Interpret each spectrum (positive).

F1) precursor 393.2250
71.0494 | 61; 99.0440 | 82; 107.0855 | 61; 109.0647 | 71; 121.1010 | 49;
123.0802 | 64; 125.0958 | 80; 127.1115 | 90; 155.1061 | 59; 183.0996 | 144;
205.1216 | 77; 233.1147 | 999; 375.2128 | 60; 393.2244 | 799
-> Ion C20H34NaO6+, likely [M+Na]+ of C20H34O6; structure open. Retention time: 4.7 min.
Fragment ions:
- 393.2244 C20H34NaO6+ (precursor)
- 233.1147 C12H18NaO3+
- 205.1216 C13H17O2+
- 183.0996 C8H16NaO3+
- 155.1061 C9H15O2+
- 127.1115 C8H15O+
- 125.0958 C8H13O+
- 123.0802 C8H11O+
- 121.1010 C9H13+
- 109.0647 C7H9O+
- 107.0855 C8H11+
- 99.0440 C5H7O2+
- 71.0494 C4H7O+

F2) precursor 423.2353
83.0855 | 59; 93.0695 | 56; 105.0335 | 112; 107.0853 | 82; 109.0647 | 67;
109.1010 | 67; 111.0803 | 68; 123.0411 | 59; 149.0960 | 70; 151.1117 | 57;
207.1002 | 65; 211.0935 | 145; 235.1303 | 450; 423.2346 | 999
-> Ion C21H36NaO7+, likely [M+Na]+ of C21H36O7; structure open. Retention time: 4.7 min.
Fragment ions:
- 423.2346 C21H36NaO7+ (precursor)
- 235.1303 C12H20NaO3+
- 211.0935 C9H16NaO4+
- 151.1117 C10H15O+
- 149.0960 C10H13O+
- 123.0411 C5H8NaO2+
- 111.0803 C7H11O+
- 109.1010 C8H13+
- 109.0647 C7H9O+
- 107.0853 C8H11+
- 105.0335 C7H5O+
- 93.0695 C7H9+
- 83.0855 C6H11+

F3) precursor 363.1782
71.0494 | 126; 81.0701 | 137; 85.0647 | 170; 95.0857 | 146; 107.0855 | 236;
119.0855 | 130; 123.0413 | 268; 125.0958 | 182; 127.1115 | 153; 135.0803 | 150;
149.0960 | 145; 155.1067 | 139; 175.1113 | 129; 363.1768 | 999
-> Ion C18H28NaO6+, likely [M+Na]+ of C18H28O6; structure open. Retention time: 4.7 min.
Fragment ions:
- 363.1768 C18H28NaO6+ (precursor)
- 175.1113 C12H15O+
- 155.1067 C9H15O2+
- 149.0960 C10H13O+
- 135.0803 C9H11O+
- 127.1115 C8H15O+
- 125.0958 C8H13O+
- 123.0413 C5H8NaO2+
- 119.0855 C9H11+
- 107.0855 C8H11+
- 95.0857 C7H11+
- 85.0647 C5H9O+
- 81.0701 C6H9+
- 71.0494 C4H7O+

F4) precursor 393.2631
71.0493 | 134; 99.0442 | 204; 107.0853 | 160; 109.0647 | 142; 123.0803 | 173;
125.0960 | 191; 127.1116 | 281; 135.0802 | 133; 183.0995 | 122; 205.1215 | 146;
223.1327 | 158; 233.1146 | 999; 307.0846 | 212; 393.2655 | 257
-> Composition C23H37O5+; not identified further. Retention time: 4.7 min.
Fragment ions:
- 393.2655 C23H37O5+ (precursor)
- 223.1327 C13H19O3+
- 205.1215 C13H17O2+
- 135.0802 C9H11O+
- 127.1116 C8H15O+
- 125.0960 C8H13O+
- 123.0803 C8H11O+
- 109.0647 C7H9O+
- 107.0853 C8H11+
- 99.0442 C5H7O2+
- 71.0493 C4H7O+

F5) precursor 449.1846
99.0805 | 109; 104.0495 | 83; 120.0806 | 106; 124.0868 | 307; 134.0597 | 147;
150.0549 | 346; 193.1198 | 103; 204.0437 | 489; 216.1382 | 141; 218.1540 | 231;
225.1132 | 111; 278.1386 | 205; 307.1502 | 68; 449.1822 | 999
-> By mass alone: 124.0868 C6H10N3+, 120.0806 C8H10N+, 104.0495 C7H6N+, 99.0805 C6H11O+. Retention time: 4.7 min.

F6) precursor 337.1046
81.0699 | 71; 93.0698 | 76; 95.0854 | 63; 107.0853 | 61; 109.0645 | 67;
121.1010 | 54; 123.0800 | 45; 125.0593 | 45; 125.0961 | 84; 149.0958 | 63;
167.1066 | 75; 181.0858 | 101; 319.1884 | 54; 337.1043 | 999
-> Ion C18H18NaO5+, likely [M+Na]+ of C18H18O5; structure open. A better scan would help confirm this. Retention time: 4.8 min.
Fragment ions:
- 337.1043 C18H18NaO5+ (precursor)
- 181.0858 C10H13O3+
- 167.1066 C10H15O2+
- 149.0958 C10H13O+
- 125.0961 C8H13O+
- 125.0593 C7H9O2+
- 123.0800 C8H11O+
- 121.1010 C9H13+
- 109.0645 C7H9O+
- 107.0853 C8H11+
- 95.0854 C7H11+
- 93.0698 C7H9+
- 81.0699 C6H9+

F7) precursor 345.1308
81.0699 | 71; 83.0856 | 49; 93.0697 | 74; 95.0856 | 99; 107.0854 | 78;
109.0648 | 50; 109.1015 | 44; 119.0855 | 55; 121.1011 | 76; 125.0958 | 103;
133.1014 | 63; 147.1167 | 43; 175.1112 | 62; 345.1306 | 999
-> By mass alone: 147.1167 C11H15+, 133.1014 C10H13+, 125.0958 C8H13O+, 121.1011 C9H13+, 119.0855 C9H11+, 109.1015 C8H13+, 109.0648 C7H9O+, 107.0854 C8H11+, 95.0856 C7H11+, 93.0697 C7H9+, 83.0856 C6H11+, 81.0699 C6H9+. Formula candidates: C12H26O9P+, score 0.27; C17H22NaO6+, score 0.17. Retention time: 4.8 min.

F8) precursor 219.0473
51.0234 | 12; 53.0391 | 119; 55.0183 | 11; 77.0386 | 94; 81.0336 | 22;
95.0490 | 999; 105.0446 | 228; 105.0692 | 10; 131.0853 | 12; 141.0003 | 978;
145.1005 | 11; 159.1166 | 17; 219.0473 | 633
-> Likely Diphenylsulfone, O=S(=O)(c1ccccc1)c1ccccc1 (C12H10O2S, [M+H]+). Retention time: 4.8 min.
Fragment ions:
- 219.0473 C12H11O2S+ (precursor)
- 141.0003 C6H5O2S+ (piece *S(=O)(=O)c1ccccc1)
- 95.0490 C6H7O+
- 77.0386 C6H5+ phenyl
- 53.0391 C4H5+
Structure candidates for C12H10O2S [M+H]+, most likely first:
- Diphenylsulfone, O=S(=O)(c1ccccc1)c1ccccc1 (0.90)
- none of these (0.10)

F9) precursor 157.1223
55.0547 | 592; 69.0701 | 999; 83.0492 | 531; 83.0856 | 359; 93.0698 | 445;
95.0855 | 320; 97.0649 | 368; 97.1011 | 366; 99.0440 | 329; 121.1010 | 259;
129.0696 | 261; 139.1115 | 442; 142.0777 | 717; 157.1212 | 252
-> Ion C9H17O2+, likely [M+H]+ of C9H16O2; structure open. Retention time: 4.8 min.
Fragment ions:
- 157.1212 C9H17O2+ (precursor)
- 139.1115 C9H15O+ (H2O lost)
- 121.1010 C9H13+ (2 H2O lost)
- 99.0440 C5H7O2+ (C4H10 lost)
- 97.1011 C7H13+ (C2H4O2 lost)
- 97.0649 C6H9O+ (C3H8O lost)
- 95.0855 C7H11+ (C2H6O2 lost)
- 93.0698 C7H9+ (C2H8O2 lost)
- 83.0856 C6H11+ (C3H6O2 lost)
- 83.0492 C5H7O+ (C4H10O lost)
- 69.0701 C5H9+ (C4H8O2 lost)
- 55.0547 C4H7+
Structure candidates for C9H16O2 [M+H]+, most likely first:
- Delta-nonalactone, CCCCC1CCCC(=O)O1 (0.08)
- Allyl hexanoate, C=CCOC(=O)CCCCC (0.04)
- none of these (0.88)

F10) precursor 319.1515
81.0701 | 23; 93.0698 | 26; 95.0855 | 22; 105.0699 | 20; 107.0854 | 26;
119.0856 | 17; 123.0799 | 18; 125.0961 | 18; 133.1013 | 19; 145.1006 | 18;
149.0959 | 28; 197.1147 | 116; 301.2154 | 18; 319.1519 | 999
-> Tentative composition C16H24NaO5+. Retention time: 4.8 min.
Fragment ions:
- 319.1519 C16H24NaO5+ (precursor)
- 197.1147 C9H18NaO3+
- 149.0959 C10H13O+
- 145.1006 C11H13+
- 133.1013 C10H13+
- 125.0961 C8H13O+
- 123.0799 C8H11O+
- 119.0856 C9H11+
- 107.0854 C8H11+
- 105.0699 C8H9+
- 95.0855 C7H11+
- 93.0698 C7H9+
- 81.0701 C6H9+

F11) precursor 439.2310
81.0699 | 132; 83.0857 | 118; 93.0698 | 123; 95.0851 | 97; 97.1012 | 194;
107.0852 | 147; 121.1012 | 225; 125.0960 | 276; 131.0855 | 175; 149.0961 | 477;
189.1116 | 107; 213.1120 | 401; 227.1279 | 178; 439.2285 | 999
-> By mass alone: 149.0961 C10H13O+, 131.0855 C10H11+, 125.0960 C8H13O+, 121.1012 C9H13+, 107.0852 C8H11+, 97.1012 C7H13+, 95.0851 C7H11+, 93.0698 C7H9+, 83.0857 C6H11+, 81.0699 C6H9+. Formula candidates: C23H35O8+, score 0.32. Retention time: 4.8 min.

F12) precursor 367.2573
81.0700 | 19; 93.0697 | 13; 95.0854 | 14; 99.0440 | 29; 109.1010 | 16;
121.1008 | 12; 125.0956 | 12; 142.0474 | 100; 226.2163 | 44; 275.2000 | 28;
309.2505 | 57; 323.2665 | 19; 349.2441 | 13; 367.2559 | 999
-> Tentatively CCCCCCCCCCCC(=O)NCCN(CCO)CC(=O)O or a related isomer (C18H36N2O4, [M+Na]+). Retention time: 4.8 min.
Fragment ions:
- 367.2559 C18H36N2NaO4+ (precursor)
- 323.2665 C17H36N2NaO2+ (CO2 lost)
- 309.2505 C16H34N2NaO2+ (C2H2O2 lost)
- 275.2000 C18H27O2+ (H9N2NaO2 lost)
- 226.2163 C14H28NO+
- 142.0474 C4H9NNaO3+
- 125.0956 C8H13O+
- 121.1008 C9H13+
- 109.1010 C8H13+
- 99.0440 C5H7O2+
- 95.0854 C7H11+
- 93.0697 C7H9+
- 81.0700 C6H9+
Structure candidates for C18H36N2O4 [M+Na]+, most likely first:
- CCCCCCCCCCCC(=O)NCCN(CCO)CC(=O)O (0.57)
- none of these (0.43)

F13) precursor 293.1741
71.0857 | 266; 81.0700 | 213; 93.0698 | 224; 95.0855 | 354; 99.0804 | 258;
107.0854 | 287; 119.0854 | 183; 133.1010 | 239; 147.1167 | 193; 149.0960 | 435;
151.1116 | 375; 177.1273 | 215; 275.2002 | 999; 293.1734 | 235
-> Ion C17H25O4+, likely [M+H]+ of C17H24O4; structure open. Retention time: 4.8 min.
Fragment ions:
- 293.1734 C17H25O4+ (precursor)
- 177.1273 C12H17O+
- 151.1116 C10H15O+
- 149.0960 C10H13O+
- 147.1167 C11H15+
- 133.1010 C10H13+
- 119.0854 C9H11+
- 107.0854 C8H11+
- 99.0804 C6H11O+
- 95.0855 C7H11+
- 93.0698 C7H9+
- 81.0700 C6H9+
- 71.0857 C5H11+

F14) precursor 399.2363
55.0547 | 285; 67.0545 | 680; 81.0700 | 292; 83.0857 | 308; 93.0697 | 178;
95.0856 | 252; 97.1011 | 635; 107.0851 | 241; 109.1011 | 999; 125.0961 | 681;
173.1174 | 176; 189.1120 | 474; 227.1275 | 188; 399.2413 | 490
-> Ion C21H35O7+, likely [M+H]+ of C21H34O7; structure open. A better scan would help confirm this. Retention time: 4.9 min.
Fragment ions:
- 399.2413 C21H35O7+ (precursor)
- 227.1275 C12H19O4+
- 189.1120 C9H17O4+
- 173.1174 C9H17O3+
- 125.0961 C8H13O+
- 109.1011 C8H13+
- 107.0851 C8H11+
- 97.1011 C7H13+
- 95.0856 C7H11+
- 93.0697 C7H9+
- 83.0857 C6H11+
- 81.0700 C6H9+
- 67.0545 C5H7+
- 55.0547 C4H7+

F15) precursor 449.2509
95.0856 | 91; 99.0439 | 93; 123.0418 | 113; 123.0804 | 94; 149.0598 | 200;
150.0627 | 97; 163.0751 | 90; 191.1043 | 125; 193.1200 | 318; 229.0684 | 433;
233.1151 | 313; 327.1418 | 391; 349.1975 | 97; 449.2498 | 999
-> Tentative composition C23H38NaO7+. Retention time: 4.9 min.
Fragment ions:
- 449.2498 C23H38NaO7+ (precursor)
- 349.1975 C18H30NaO5+
- 327.1418 C14H24NaO7+
- 233.1151 C12H18NaO3+
- 229.0684 C8H14NaO6+
- 193.1200 C10H18NaO2+
- 191.1043 C10H16NaO2+
- 163.0751 C10H11O2+
- 149.0598 C9H9O2+
- 123.0804 C8H11O+
- 123.0418 C5H8NaO2+
- 99.0439 C5H7O2+
- 95.0856 C7H11+

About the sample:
Source given for the study: environmental samples
Acquired on: Q Exactive
Method: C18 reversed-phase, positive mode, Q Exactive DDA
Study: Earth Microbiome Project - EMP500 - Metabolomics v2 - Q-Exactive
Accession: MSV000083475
